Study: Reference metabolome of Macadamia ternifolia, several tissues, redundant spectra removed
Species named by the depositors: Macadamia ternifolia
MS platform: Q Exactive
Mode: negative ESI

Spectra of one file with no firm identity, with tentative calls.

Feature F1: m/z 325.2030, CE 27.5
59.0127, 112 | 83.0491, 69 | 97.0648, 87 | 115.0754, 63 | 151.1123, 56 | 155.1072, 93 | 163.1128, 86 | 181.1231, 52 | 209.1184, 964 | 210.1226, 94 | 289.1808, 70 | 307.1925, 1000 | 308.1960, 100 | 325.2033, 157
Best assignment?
Mass differences fit H2O to 307.1925. Tentative formulas, best first: C18H29O5-, score 0.89. If right, neutral C18H30O5, [M-H]-. Assuming C18H29O5-: assigned ions: 307.1925 C18H27O4-, 289.1808 C18H25O3-, 209.1184 C12H17O3-, 181.1231 C11H17O2-, 163.1128 C11H15O-, 155.1072 C9H15O2-, 151.1123 C10H15O-. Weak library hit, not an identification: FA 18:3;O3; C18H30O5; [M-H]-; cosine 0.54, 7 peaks.

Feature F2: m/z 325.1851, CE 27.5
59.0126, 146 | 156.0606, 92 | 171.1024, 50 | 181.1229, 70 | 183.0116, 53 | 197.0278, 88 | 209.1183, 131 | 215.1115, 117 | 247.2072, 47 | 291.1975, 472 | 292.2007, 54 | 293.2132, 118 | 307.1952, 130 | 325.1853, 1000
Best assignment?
Likely formula C18H30O3S ([M-H]-, ion C18H29O3S-).
Fragment ions: m/z 325.1853 C18H29O3S- (precursor); m/z 293.2132 C18H29O3- (loss of S); m/z 291.1975 C18H27O3- (loss of H2S); m/z 247.2072 C17H27O- (loss of CH2O2S); m/z 215.1115 C11H19O2S-; m/z 209.1183 C12H17O3-; m/z 197.0278 C9H9O3S-; m/z 183.0116 C8H7O3S-; m/z 181.1229 C11H17O2-; m/z 171.1024 C9H15O3-

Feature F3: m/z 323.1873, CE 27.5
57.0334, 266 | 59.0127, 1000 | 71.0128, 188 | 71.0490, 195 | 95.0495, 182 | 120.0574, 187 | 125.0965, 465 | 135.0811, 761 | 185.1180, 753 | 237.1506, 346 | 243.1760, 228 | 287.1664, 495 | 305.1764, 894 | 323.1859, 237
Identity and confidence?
The ion is C18H27O5-.
Fragment ions: m/z 323.1859 C18H27O5- (precursor); m/z 305.1764 C18H25O4- (loss of H2O); m/z 287.1664 C18H23O3- (loss of 2 H2O); m/z 243.1760 C17H23O- (loss of CH4O4); m/z 237.1506 C14H21O3- (loss of C4H6O2); m/z 185.1180 C10H17O3-; m/z 135.0811 C9H11O-; m/z 125.0965 C8H13O-; m/z 120.0574 C8H8O-•; m/z 95.0495 C6H7O-

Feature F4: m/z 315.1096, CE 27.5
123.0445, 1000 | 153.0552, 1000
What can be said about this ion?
Tentative formulas, best first: C15H15N4O4-, score 0.09.

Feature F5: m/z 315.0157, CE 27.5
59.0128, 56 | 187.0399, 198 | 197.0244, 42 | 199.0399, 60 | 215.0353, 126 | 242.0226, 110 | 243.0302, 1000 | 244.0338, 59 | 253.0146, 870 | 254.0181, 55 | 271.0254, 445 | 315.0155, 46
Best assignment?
Best ion formula, uncertain: C15H7O8-.
Structure candidates for C15H8O8 [M-H]-, most likely first: O=C(O)Oc1cc2c(c(O)c1O)C(=O)c1cccc(O)c1C2=O 0.06; 1,4,5,8-tetrahydroxy-9,10-dioxoanthracene-2-carboxylic acid, O=C(O)c1cc(O)c2c(c1O)C(=O)c1c(O)ccc(O)c1C2=O 0.04; not listed 0.90
Fragment ions: m/z 315.0155 C15H7O8- (precursor); m/z 243.0302 C13H7O5- (loss of C2O3); m/z 215.0353 C12H7O4- (loss of C3O4); m/z 199.0399 C12H7O3-

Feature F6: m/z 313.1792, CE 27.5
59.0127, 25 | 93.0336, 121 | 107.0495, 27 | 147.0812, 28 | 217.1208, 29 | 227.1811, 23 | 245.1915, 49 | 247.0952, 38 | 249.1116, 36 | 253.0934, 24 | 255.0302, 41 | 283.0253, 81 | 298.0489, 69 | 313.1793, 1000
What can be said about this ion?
No confident match or formula.

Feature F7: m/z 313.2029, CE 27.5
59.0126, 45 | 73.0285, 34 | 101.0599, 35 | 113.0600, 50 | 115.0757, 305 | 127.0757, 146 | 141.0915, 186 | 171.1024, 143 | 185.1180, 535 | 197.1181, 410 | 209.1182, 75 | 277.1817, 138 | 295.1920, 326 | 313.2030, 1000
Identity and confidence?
Mass differences fit H2O to 295.1920, 2 H2O to 277.1817.

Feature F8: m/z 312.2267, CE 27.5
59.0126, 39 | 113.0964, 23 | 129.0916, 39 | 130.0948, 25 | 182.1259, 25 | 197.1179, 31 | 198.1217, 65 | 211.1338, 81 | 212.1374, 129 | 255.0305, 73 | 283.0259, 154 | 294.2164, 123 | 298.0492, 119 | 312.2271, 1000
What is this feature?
Mass differences fit H2O to 294.2164.
